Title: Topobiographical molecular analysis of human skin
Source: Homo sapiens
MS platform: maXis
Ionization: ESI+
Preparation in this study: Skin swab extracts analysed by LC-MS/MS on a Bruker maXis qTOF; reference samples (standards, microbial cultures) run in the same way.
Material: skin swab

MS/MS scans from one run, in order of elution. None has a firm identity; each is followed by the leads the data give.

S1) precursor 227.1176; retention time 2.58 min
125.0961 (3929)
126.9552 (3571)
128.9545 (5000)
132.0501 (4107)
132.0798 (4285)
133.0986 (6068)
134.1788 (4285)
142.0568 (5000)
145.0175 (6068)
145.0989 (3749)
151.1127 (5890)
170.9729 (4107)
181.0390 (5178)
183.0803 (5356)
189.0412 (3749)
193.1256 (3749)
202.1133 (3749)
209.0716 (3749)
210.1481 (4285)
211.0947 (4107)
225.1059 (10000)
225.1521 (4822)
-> Tentative composition C14H15N2O+. This ion alone may not settle the call.

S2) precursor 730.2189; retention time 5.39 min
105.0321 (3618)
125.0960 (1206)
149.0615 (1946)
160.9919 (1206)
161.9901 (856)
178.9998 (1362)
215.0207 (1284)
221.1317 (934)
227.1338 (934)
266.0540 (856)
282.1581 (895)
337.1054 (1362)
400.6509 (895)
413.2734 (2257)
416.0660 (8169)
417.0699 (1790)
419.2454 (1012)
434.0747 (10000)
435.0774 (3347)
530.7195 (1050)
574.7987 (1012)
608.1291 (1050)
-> Tentative composition C31H40NO19+. (p = 0.57).
Annotated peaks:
  105.0321 = C7H5O+
  125.0960 = C8H13O+
  160.9919 = CH5O9+
  221.1317 = C17H17+
  337.1054 = C20H17O5+
  416.0660 = C12H18NO15+
  434.0747 = C12H20NO16+

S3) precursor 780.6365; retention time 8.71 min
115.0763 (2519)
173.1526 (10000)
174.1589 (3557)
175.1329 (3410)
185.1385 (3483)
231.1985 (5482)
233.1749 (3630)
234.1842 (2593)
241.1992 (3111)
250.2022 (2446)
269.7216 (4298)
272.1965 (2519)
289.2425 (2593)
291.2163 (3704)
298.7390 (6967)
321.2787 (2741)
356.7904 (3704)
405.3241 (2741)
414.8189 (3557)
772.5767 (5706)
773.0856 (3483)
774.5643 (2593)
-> A weak lead: HexCer 40:2;O3, C46H87NO9, [M+H-H2O]+. (p = 0.56).
Annotated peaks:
  115.0763 = C6H11O2+
  173.1526 = C10H21O2+
  175.1329 = C9H19O3+
  233.1749 = C12H25O4+
  234.1842 = C15H24NO+
  250.2022 = C12H28NO4+
  291.2163 = C15H31O5+
  321.2787 = C21H37O2+

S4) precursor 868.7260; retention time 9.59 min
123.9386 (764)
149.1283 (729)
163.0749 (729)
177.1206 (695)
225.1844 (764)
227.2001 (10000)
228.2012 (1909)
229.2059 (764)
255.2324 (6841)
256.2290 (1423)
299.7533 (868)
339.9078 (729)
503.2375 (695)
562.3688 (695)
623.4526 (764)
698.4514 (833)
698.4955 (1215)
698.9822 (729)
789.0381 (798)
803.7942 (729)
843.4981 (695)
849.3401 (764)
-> Tentative composition C55H96NO6+. The selected precursor is its M+2 isotope peak. (p = 0.64)
